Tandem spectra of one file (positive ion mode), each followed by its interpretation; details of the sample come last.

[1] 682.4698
81.069 : 0.078 "C6H9+"
93.070 : 0.058 "C7H9+"
95.085 : 0.044 "C7H11+"
121.101 : 0.407
126.021 : 0.452 "C2H8NO3S+"
135.117 : 0.137
139.111 : 0.153 "C9H15O+"
163.111 : 0.315 "C11H15O+"
288.126 : 0.314 "C13H22NO4S+"
306.137 : 1.000 "C13H24NO5S+"
307.140 : 0.140
324.147 : 0.096 "C13H26NO6S+"
668.455 : 0.055 "C37H66NO7S+ (loss of CH2)"
682.471 : 0.111 "C38H68NO7S+ precursor"
Assignment: Tentative composition C38H68NO7S+. Observed at 942 s.

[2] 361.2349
95.085 : 0.197 "C7H11+"
109.101 : 0.115 "C8H13+"
121.101 : 0.067
123.043 : 0.088 "C7H7O2+"
135.116 : 0.080
141.054 : 0.150 "C7H9O3+"
155.034 : 0.144 "C7H7O4+"
169.049 : 1.000 "C8H9O4+"
170.056 : 0.424
191.179 : 0.375
192.183 : 0.078
197.080 : 0.078 "C10H13O4+"
341.211 : 0.163
359.222 : 0.080
Assignment: Ion C22H33O4+, likely [M+H]+ of C22H32O4; structure open. Observed at 741 s.

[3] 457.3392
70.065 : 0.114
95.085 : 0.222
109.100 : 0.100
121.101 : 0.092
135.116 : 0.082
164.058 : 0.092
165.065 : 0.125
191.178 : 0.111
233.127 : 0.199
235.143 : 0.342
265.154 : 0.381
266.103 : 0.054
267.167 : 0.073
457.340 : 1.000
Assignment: Small ions: 70.065 C4H8N+. Possible markers: 70.065 (proline immonium). Formula: undetermined. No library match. Observed at 832 s.

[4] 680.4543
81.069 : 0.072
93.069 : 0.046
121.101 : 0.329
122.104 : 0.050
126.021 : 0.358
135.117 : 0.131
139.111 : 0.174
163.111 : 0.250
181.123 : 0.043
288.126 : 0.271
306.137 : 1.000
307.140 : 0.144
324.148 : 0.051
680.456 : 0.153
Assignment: Small ions: 81.069 C6H9+. Formula: undetermined. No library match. Observed at 923 s.

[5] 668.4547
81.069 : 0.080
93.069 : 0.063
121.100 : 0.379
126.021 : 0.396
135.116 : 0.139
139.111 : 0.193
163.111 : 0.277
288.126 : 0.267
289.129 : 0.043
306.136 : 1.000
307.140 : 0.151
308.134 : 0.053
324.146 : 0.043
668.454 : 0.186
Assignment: Small ions: 93.069 C7H9+, 81.069 C6H9+. Formula: undetermined. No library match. Observed at 919 s.

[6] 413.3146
95.085 : 0.533 "C7H11+"
109.101 : 0.202 "C8H13+"
121.101 : 0.142
135.116 : 0.203
153.042 : 0.127
153.065 : 0.119 "C7H9N2O2+"
180.065 : 0.269
191.179 : 0.328
221.128 : 0.562 "C12H17N2O2+"
222.112 : 0.190
223.143 : 0.409 "C12H19N2O2+"
224.055 : 0.698
226.071 : 0.268
413.316 : 1.000 "C26H41N2O2+ precursor"
Assignment: Tentative composition C26H41N2O2+. Observed at 769 s.

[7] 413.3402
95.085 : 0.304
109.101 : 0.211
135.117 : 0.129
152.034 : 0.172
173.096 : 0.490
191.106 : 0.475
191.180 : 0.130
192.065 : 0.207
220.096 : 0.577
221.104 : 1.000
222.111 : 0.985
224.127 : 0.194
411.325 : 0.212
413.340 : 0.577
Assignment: Tentative composition C28H45O2+. Observed at 937 s.

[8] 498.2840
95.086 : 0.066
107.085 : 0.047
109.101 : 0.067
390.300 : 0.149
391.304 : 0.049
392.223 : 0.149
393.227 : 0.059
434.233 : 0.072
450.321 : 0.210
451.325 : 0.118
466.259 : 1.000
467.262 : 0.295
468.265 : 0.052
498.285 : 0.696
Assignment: Losses from the precursor: CH4O to 466.259. Small ions: 109.101 C8H13+, 95.086 C7H11+. Candidate ion formulas, none certain: C29H40NO6+, score 0.30. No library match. Observed at 854 s.

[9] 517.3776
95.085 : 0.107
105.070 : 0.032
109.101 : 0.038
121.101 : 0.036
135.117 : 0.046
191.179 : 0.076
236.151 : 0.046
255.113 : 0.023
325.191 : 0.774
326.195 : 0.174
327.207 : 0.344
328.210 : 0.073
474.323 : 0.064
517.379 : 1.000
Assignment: Small ions: 95.085 C7H11+. Formula: undetermined. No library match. Observed at 947 s.

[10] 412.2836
95.085 : 0.123 "C7H11+"
109.101 : 0.092 "C8H13+"
121.100 : 0.053
191.179 : 0.074
192.065 : 0.049 "C10H10NO3+"
220.097 : 0.194 "C12H14NO3+"
221.104 : 0.404
222.112 : 0.393 "C12H16NO3+"
224.056 : 0.051
242.082 : 0.058 "C14H12NO3+"
380.223 : 0.181
381.226 : 0.051
396.200 : 0.048
412.284 : 1.000 "C26H38NO3+ precursor"
Assignment: Ion C26H38NO3+, likely [M+H]+ of C26H37NO3; structure open. Observed at 889 s.
Ranked candidates for C26H37NO3 [M+H]+: 0.17 C=C1CCCC2C1(C)CCC(C)C2(C)CC1=C(O)C(N2CCCCC2)=CC(=O)C1=O (in silico); 0.83 other

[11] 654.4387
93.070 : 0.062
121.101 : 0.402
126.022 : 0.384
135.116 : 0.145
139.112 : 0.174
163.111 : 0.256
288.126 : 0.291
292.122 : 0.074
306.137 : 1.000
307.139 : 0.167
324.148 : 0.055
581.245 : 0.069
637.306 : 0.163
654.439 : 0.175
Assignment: Small ions: 93.070 C7H9+. Formula: undetermined. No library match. Observed at 908 s.

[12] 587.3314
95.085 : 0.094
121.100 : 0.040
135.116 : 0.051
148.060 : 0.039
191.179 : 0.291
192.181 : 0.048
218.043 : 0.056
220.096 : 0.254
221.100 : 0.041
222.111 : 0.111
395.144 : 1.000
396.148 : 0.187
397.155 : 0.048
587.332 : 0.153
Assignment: Small ions: 95.085 C7H11+. Formula: undetermined. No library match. Observed at 745 s.

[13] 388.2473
95.085 : 0.119 "C7H11+"
109.101 : 0.058 "C8H13+"
166.050 : 0.158 "C8H8NO3+"
191.179 : 0.139
192.101 : 0.098 "C11H14NO2+"
196.060 : 0.117 "C9H10NO4+"
328.227 : 0.705 "C21H30NO2+ (loss of C2H4O2)"
329.230 : 0.158
355.224 : 0.143
356.222 : 1.000 "C22H30NO3+ (loss of CH4O)"
357.226 : 0.232
374.233 : 0.064 "C22H32NO4+ (loss of CH2)"
386.252 : 0.056
388.248 : 0.843 "C23H34NO4+ precursor"
Assignment: Ion C23H34NO4+, likely [M+H]+ of C23H33NO4; structure open. Observed at 817 s.

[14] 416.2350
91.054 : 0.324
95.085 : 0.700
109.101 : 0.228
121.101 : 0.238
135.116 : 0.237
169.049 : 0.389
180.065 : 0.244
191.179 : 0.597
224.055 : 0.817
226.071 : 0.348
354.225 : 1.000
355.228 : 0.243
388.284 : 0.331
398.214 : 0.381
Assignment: Small ions: 109.101 C8H13+, 95.085 C7H11+, 91.054 C7H7+. Possible markers: 91.054 (benzyl or tropylium). Formula: undetermined. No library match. Observed at 791 s.

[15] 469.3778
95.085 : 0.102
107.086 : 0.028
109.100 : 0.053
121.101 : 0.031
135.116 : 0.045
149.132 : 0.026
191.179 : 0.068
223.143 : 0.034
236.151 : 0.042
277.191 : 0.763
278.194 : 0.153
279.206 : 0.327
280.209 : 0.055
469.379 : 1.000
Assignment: Candidate ion formulas, none certain: C30H49N2O2+, score 0.53. If right, neutral C30H48N2O2, [M+H]+. Under C30H49N2O2+: fragment formulas: 279.206 C16H27N2O2+, 277.191 C16H25N2O2+, 223.143 C12H19N2O2+, 109.100 C8H13+, 95.085 C7H11+. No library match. Observed at 942 s.

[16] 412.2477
95.085 : 0.114 "C7H11+"
109.101 : 0.073 "C8H13+"
121.101 : 0.053
135.117 : 0.057
191.179 : 0.049
222.113 : 0.071 "C12H16NO3+"
224.055 : 0.073
224.092 : 0.053 "C11H14NO4+"
410.273 : 0.054
412.249 : 1.000 "C25H34NO4+ precursor"
Assignment: Tentative composition C25H34NO4+. Observed at 847 s.

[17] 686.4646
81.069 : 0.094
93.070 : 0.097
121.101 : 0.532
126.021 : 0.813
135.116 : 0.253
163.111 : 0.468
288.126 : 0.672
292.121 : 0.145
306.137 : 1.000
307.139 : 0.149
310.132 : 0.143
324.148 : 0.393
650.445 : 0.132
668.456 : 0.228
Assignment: Losses from the precursor: H2O to 668.456, 2 H2O to 650.445. Small ions: 93.070 C7H9+, 81.069 C6H9+. Candidate ion formulas, none certain: C37H68NO8S+, score 0.09. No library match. Observed at 918 s.

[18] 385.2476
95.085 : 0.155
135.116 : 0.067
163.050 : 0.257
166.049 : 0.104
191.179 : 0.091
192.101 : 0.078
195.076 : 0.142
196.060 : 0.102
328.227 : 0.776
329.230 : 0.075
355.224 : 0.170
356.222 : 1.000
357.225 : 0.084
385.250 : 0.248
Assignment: Candidate ion formulas, none certain: C23H33N2O3+, score 0.70. If right, neutral C23H32N2O3, [M+H]+. Under C23H33N2O3+: peaks explained: 356.222 C22H30NO3+, 328.227 C21H30NO2+, 195.076 C9H11N2O3+, 192.101 C11H14NO2+, 166.049 C8H8NO3+, 163.050 C8H7N2O2+, 95.085 C7H11+. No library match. Observed at 818 s.

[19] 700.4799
93.070 : 0.106 "C7H9+"
121.101 : 0.633
126.021 : 0.826 "C2H8NO3S+"
135.116 : 0.269
163.111 : 0.626 "C11H15O+"
181.122 : 0.130 "C11H17O2+"
262.110 : 0.106 "C11H20NO4S+"
288.126 : 0.851 "C13H22NO4S+"
289.129 : 0.123
306.136 : 1.000 "C13H24NO5S+"
307.140 : 0.153
324.147 : 0.754 "C13H26NO6S+"
664.459 : 0.177 "C38H66NO6S+ (loss of 2 H2O)"
682.471 : 0.133 "C38H68NO7S+ (loss of H2O)"
Assignment: [M+H]+ of C38H69NO8S; a weak lead is CCCCCCCCCCCCCCCCC=CCCC#CCCC(=O)OC(C)CC(O)CCCC(C)(O)CC(=O)NCCS(=O)(=O)O or something close to it. Class: Fatty Acyls. Observed at 937 s.
Ranked candidates for C38H69NO8S [M+H]+: 0.35 CCCCCCCCCCCCCCCCC=CCCC#CCCC(=O)OC(C)CC(O)CCCC(C)(O)CC(=O)NCCS(=O)(=O)O; 0.65 other

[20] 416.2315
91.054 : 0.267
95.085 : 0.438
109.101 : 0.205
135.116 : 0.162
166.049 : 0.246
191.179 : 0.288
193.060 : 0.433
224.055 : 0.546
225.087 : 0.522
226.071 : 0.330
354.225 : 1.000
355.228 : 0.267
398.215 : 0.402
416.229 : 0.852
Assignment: Small ions: 109.101 C8H13+, 95.085 C7H11+, 91.054 C7H7+. Possible markers: 91.054 (benzyl or tropylium). Formula: undetermined. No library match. Observed at 825 s.

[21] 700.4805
81.070 : 0.133 "C6H9+"
93.070 : 0.157 "C7H9+"
121.101 : 0.858
126.022 : 1.000 "C2H8NO3S+"
135.117 : 0.320
139.111 : 0.138 "C9H15O+"
163.111 : 0.731 "C11H15O+"
181.122 : 0.149 "C11H17O2+"
288.126 : 0.828 "C13H22NO4S+"
306.136 : 0.997 "C13H24NO5S+"
307.140 : 0.148
324.147 : 0.548 "C13H26NO6S+"
664.460 : 0.161 "C38H66NO6S+ (loss of 2 H2O)"
682.470 : 0.210 "C38H68NO7S+ (loss of H2O)"
Assignment: [M+H]+ of C38H69NO8S; a weak lead is CCCCCCCCCCCCCCCCC=CCCC#CCCC(=O)OC(C)CC(O)CCCC(C)(O)CC(=O)NCCS(=O)(=O)O or something close to it. Class: Fatty Acyls. Observed at 967 s.
Ranked candidates for C38H69NO8S [M+H]+: 0.49 CCCCCCCCCCCCCCCCC=CCCC#CCCC(=O)OC(C)CC(O)CCCC(C)(O)CC(=O)NCCS(=O)(=O)O; 0.51 other

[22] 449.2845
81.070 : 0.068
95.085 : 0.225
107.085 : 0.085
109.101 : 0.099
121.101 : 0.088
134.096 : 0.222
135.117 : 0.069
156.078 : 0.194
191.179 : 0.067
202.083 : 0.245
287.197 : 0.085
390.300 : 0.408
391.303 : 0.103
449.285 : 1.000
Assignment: Small ions: 107.085 C8H11+, 95.085 C7H11+, 81.070 C6H9+. Formula: undetermined. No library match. Observed at 842 s.

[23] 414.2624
95.085 : 0.374 "C7H11+"
109.101 : 0.179 "C8H13+"
121.101 : 0.140
135.116 : 0.178
191.179 : 0.355
206.081 : 0.297 "C11H12NO3+"
222.076 : 0.376 "C11H12NO4+"
222.112 : 1.000 "C12H16NO3+"
223.116 : 0.156
224.055 : 0.303
226.071 : 0.136
354.225 : 0.113
412.285 : 0.134
414.264 : 0.394 "C25H36NO4+ precursor"
Assignment: Tentative composition C25H36NO4+. Observed at 809 s.

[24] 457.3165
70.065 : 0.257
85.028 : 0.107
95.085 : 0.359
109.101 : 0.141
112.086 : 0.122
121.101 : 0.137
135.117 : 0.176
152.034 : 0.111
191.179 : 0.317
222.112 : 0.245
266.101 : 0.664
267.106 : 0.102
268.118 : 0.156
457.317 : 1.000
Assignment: Small ions: 95.085 C7H11+, 85.028 C4H5O2+, 70.065 C4H8N+. Possible markers: 70.065 (proline immonium). Formula: undetermined. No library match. Observed at 897 s.

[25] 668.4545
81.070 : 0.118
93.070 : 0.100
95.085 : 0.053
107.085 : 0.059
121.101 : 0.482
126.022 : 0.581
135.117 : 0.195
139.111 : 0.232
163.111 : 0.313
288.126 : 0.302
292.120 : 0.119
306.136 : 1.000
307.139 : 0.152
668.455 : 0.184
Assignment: Small ions: 95.085 C7H11+, 93.070 C7H9+, 81.070 C6H9+. Candidate ion formulas, none certain: C37H66NO7S+, score 0.33. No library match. Observed at 952 s.

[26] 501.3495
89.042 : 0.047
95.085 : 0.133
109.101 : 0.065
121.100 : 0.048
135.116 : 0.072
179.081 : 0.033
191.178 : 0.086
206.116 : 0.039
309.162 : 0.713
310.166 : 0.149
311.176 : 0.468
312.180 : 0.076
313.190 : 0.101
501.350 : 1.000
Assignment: Small ions: 109.101 C8H13+, 95.085 C7H11+. Formula: undetermined. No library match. Observed at 914 s.

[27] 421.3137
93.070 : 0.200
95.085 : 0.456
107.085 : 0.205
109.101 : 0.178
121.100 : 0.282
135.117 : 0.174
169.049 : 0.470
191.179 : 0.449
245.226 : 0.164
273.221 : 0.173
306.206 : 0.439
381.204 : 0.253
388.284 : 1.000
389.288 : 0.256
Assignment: Small ions: 109.101 C8H13+, 95.085 C7H11+, 93.070 C7H9+. Formula: undetermined. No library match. Observed at 793 s.

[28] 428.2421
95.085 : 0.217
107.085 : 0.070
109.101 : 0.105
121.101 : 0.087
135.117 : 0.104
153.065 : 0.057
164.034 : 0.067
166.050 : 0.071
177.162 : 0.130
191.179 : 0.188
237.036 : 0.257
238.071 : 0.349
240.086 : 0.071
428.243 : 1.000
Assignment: Small ions: 109.101 C8H13+, 95.085 C7H11+. Formula: undetermined. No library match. Observed at 749 s.

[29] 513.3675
95.085 : 0.152 "C7H11+"
109.101 : 0.057 "C8H13+"
121.100 : 0.053
135.116 : 0.057
151.050 : 0.048
191.179 : 0.080
222.136 : 0.095
275.174 : 0.050 "C12H29NaO3P+"
277.191 : 0.058
321.180 : 0.720
322.184 : 0.133
323.195 : 0.239
324.200 : 0.047
513.368 : 1.000 "C27H55NaO5P+ precursor"
Assignment: Tentative composition C27H55NaO5P+. Another ion of the same compound would help confirm this. Observed at 842 s.

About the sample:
Sample origin: Dactylospongia (sponge)
Sample metadata: material: frozen sponge tissue; method: C18 reversed phase, positive ESI, Bruker ImpactII Qq-TOF; setting: Solomon Islands; extract: dichloromethane-methanol (1:1)
Study: Mass spec data for marine sponges of disparate phylogeny
